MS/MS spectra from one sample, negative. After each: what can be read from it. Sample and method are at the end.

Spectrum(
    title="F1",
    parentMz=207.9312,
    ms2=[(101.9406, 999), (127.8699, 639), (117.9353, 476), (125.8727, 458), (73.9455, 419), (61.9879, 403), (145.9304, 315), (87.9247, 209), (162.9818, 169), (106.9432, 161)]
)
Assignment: Likely inorganic or metal-containing ion. (p = 0.80). Observed at 4.3 min. CE 35.

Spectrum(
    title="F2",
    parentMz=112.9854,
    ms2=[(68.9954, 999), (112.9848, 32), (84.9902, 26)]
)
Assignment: [M-H]- of C2HF3O2; best candidate, uncertain: Trifluoroacetic acid, O=C(O)C(F)(F)F. Likely class: Carboxylic acids and derivatives. (p = 0.51). Observed at 4.3 min. CE 35.
Fragment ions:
- 68.9954 = CF3- loss of CO2
- 112.9848 = C2F3O2- precursor
Ranked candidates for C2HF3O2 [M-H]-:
- 51% Trifluoroacetic acid, O=C(O)C(F)(F)F
- 49% not listed

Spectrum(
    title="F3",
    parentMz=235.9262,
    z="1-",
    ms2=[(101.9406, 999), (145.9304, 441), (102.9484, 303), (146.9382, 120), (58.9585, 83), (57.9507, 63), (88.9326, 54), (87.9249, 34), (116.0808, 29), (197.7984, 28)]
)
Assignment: Likely inorganic or metal-containing ion. (p = 0.80). Observed at 4.3 min. CE 35.

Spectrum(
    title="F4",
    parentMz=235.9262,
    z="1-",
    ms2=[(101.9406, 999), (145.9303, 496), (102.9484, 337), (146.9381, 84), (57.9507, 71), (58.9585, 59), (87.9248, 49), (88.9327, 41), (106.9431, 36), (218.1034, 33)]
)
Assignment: Likely inorganic or metal-containing ion. (p = 0.80). Observed at 4.2 min. CE 35.

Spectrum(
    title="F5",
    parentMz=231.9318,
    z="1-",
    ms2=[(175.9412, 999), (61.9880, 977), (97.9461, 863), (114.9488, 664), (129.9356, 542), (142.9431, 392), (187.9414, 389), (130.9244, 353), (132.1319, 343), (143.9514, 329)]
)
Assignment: Likely inorganic or metal-containing ion. (p = 0.80). Observed at 4.2 min. CE 35.

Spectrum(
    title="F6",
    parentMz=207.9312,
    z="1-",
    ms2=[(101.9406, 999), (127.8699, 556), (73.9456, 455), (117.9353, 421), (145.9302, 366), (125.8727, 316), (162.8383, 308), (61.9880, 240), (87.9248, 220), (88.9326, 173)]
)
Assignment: Likely inorganic or metal-containing ion. (p = 0.80). Observed at 4.2 min. CE 35.

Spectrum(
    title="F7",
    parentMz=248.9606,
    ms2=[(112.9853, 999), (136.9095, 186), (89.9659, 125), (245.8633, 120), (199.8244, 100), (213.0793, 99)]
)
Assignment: Likely inorganic or metal-containing ion. (p = 0.65). Observed at 4.3 min. CE 35.

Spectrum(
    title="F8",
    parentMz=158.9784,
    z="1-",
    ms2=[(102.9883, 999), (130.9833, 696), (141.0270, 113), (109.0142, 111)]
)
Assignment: Likely magnesium adduct ion: MgC3H3O6-. A better scan would help confirm this. (p = 0.84). Observed at 4.2 min. CE 35.

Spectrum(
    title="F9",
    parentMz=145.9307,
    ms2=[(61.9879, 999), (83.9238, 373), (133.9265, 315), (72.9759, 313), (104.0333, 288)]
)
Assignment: Likely inorganic or metal-containing ion. (p = 0.65). Observed at 4.2 min. CE 35.

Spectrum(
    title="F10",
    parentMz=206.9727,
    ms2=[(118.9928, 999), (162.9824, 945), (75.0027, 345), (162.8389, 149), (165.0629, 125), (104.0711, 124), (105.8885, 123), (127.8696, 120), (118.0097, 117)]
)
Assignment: Likely inorganic or metal-containing ion. A better scan would help confirm this. (p = 0.78). Observed at 4.3 min. CE 35.

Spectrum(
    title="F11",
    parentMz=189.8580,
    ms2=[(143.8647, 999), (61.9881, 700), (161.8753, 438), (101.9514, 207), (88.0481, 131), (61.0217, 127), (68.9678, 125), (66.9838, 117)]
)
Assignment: Likely inorganic or metal-containing ion. A better scan would help confirm this. (p = 0.78). Observed at 4.2 min. CE 35.

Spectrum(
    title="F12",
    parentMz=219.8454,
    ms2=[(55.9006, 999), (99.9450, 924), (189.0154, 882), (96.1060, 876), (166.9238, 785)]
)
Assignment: Likely inorganic or metal-containing ion. (p = 0.65). Observed at 4.3 min. CE 35.

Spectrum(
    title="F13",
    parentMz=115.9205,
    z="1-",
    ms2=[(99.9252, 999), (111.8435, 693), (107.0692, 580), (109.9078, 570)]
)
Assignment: Likely inorganic or metal-containing ion. (p = 0.65). Observed at 4.2 min. CE 35.

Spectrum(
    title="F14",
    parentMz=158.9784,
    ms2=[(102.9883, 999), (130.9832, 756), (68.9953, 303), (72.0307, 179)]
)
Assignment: Likely magnesium adduct ion: MgC3H3O6-. A better scan would help confirm this. (p = 0.84). Observed at 4.3 min. CE 35.

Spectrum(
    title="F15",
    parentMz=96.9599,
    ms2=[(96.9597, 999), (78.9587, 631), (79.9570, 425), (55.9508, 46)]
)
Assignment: Likely inorganic or metal-containing ion. A better scan would help confirm this. (p = 0.78). Observed at 4.2 min. CE 35.

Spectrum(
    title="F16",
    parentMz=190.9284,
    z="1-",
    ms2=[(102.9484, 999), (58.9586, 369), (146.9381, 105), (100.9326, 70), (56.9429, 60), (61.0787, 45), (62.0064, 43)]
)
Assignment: Likely inorganic or metal-containing ion. (p = 0.80). Observed at 4.3 min. CE 35.

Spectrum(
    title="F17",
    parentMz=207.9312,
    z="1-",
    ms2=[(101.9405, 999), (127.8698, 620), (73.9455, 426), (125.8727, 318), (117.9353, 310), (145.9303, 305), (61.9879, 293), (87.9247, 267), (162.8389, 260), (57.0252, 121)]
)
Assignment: Likely inorganic or metal-containing ion. (p = 0.80). Observed at 4.2 min. CE 35.

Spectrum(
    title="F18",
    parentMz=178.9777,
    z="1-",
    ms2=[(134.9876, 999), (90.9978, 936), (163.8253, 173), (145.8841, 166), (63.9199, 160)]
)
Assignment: Likely inorganic or metal-containing ion. (p = 0.65). Observed at 4.4 min. CE 35.

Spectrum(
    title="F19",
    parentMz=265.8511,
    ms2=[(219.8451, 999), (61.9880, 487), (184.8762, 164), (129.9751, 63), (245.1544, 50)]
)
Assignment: Likely inorganic or metal-containing ion. (p = 0.80). Observed at 4.2 min. CE 35.

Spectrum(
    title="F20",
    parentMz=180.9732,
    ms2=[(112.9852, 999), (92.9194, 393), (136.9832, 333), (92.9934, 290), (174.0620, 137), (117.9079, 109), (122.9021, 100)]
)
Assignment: Likely Trifluoroacetic acid, O=C(O)C(F)(F)F (C2HF3O2, [M-H+HCOONa]-). Another ion of the same compound would help confirm this. (p = 0.74). Observed at 4.2 min. CE 35.
Fragment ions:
- 112.9852 = C2F3O2- loss of CHNaO2
- 136.9832 = C2HF3NaO2- loss of CO2

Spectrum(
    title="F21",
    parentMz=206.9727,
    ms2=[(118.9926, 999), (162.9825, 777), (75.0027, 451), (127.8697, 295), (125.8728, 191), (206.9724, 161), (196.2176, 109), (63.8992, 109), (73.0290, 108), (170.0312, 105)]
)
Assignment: Likely inorganic or metal-containing ion. A better scan would help confirm this. (p = 0.78). Observed at 4.2 min. CE 35.

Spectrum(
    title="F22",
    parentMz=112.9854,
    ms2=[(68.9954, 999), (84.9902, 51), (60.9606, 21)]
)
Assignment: [M-H]- of C2HF3O2; best candidate, uncertain: Trifluoroacetic acid, O=C(O)C(F)(F)F. (p = 0.60). Observed at 4.2 min. CE 35.
Fragment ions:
- 68.9954 = CF3- loss of CO2
- 84.9902 = CF3O- loss of CO
Ranked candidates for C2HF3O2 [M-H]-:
- 60% Trifluoroacetic acid, O=C(O)C(F)(F)F
- 40% not listed

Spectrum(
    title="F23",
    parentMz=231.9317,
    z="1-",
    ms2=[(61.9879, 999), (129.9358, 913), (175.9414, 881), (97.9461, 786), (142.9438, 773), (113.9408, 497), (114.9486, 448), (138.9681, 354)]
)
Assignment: Likely inorganic or metal-containing ion. (p = 0.80). Observed at 4.3 min. CE 35.

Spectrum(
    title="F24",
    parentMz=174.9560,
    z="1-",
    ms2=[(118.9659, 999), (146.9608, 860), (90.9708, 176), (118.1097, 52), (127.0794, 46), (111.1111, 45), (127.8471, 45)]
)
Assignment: Likely calcium adduct ion: CaC3H3O6-. (p = 0.89). Observed at 4.2 min. CE 35.

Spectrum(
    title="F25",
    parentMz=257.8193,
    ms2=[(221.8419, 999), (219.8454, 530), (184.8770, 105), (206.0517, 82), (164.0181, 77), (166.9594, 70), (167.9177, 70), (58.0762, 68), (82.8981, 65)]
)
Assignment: Likely inorganic or metal-containing ion. (p = 0.80). Observed at 4.3 min. CE 35.

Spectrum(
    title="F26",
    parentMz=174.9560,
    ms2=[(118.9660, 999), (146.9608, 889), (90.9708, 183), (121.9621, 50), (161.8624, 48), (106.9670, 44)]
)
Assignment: Likely calcium adduct ion: CaC3H3O6-. (p = 0.89). Observed at 4.3 min. CE 35.

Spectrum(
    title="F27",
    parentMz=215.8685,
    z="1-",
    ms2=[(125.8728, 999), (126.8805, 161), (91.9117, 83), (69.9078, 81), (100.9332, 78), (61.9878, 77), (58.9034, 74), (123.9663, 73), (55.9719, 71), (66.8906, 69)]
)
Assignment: Likely inorganic or metal-containing ion. (p = 0.80). Observed at 4.2 min. CE 35.

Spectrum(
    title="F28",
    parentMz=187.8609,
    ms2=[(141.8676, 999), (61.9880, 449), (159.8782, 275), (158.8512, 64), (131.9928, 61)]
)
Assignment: Likely inorganic or metal-containing ion. (p = 0.80). Observed at 4.2 min. CE 35.

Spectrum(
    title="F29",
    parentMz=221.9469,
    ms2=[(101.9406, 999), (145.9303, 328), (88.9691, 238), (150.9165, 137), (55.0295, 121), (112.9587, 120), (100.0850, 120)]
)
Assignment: Likely inorganic or metal-containing ion. (p = 0.80). Observed at 4.2 min. CE 35.

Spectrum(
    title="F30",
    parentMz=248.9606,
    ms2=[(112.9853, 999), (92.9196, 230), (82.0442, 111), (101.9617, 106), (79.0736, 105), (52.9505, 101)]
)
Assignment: Likely inorganic or metal-containing ion. (p = 0.65). Observed at 4.2 min. CE 35.

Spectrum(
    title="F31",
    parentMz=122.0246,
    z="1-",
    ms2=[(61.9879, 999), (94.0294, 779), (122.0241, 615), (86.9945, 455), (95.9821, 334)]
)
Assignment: Ion formula probably C6H4NO2-. A better scan would help confirm this. Much of the strong signal is not assigned to this ion. Observed at 4.2 min. CE 35.

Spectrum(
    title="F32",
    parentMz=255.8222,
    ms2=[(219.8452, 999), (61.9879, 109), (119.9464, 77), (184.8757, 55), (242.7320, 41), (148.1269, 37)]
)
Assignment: Likely inorganic or metal-containing ion. (p = 0.80). Observed at 4.3 min. CE 35.

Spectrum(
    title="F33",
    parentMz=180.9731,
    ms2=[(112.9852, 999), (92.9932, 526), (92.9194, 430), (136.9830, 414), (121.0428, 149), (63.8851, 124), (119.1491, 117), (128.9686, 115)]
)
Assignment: Likely inorganic or metal-containing ion. (p = 0.80). Observed at 4.3 min. CE 35.

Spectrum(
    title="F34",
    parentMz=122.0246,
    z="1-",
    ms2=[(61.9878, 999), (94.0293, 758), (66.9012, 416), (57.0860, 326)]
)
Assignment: Ion formula probably C6H4NO2-. A better scan would help confirm this. Much of the strong signal is not assigned to this ion. Observed at 4.3 min. CE 35.

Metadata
Sample origin: Vibrio cholerae
Acquired on: Thermo Fusion Orbitrap
Strain: N16961 background
Method: rp neg
Material: bacterial cells
Sample: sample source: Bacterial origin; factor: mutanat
Data set: (p)ppGpp and DksA play crucial role in reducing the efficacy of -lactam antibiotics by modulating bacterial membrane permeability
